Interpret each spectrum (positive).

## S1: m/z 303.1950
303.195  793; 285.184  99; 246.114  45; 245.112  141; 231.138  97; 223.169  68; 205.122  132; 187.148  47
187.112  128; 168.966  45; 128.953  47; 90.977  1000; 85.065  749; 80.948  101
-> Best ion formula, uncertain: C19H27O3+. It comes off at 226 s.

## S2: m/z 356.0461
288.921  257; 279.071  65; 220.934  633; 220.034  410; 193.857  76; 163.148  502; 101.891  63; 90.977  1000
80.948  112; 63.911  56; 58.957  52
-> Reads as inorganic or metal-containing ion. Confidence 0.65. It comes off at 181 s.

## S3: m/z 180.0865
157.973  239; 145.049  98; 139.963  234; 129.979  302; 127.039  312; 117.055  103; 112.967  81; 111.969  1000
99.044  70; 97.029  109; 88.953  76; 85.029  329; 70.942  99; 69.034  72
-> Best ion formula, uncertain: C6H14NO5+. Much of the strong signal is not assigned to this ion. It comes off at 91 s.

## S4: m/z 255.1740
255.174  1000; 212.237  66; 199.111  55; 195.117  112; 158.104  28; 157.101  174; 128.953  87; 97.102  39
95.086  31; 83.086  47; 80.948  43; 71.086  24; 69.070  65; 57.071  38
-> C18H23O+; most likely C18H22O as [M+H]+. No structure assigned. Confidence 0.79. It comes off at 330 s.
Peak assignments: 57.071 = C4H9+ | 69.070 = C5H9+ | 71.086 = C5H11+ | 83.086 = C6H11+ | 95.086 = C7H11+ | 97.102 = C7H13+ | 157.101 = C12H13+ (C6H10O lost) | 195.117 = C15H15+ (C3H8O lost) | 199.111 = C14H15O+ (C4H8 lost) | 255.174 = C18H23O+ precursor

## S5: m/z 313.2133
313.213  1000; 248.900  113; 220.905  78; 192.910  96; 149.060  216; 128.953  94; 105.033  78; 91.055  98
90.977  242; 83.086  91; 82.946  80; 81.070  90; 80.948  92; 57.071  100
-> The ion is C19H30NaO2+. Another ion of the same compound would help confirm this. It comes off at 350 s.

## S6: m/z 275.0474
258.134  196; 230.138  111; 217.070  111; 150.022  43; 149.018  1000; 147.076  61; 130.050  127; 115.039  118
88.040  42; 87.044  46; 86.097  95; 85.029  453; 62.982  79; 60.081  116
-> Fragments with one fitting formula: 147.076 C5H11N2O3+, 85.029 C4H5O2+. It comes off at 23 s.

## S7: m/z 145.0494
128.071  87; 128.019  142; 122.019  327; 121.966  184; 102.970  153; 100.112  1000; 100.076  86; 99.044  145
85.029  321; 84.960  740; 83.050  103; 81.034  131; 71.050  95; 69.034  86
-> The ion is C6H9O4+. Much of the strong signal is not assigned to this ion. It comes off at 73 s.

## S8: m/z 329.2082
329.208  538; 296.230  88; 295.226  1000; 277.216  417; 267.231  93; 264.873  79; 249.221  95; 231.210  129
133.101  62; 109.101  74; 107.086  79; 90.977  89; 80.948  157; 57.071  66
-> Best ion formula, uncertain: C19H30NaO3+. Another ion of the same compound would help confirm this. Much of the strong signal is not assigned to this ion. It comes off at 305 s.

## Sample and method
Organism: Homo sapiens
Instrument: Q Exactive
Sample: material: blood plasma
Project: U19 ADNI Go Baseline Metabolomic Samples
Tags: plasma
Repository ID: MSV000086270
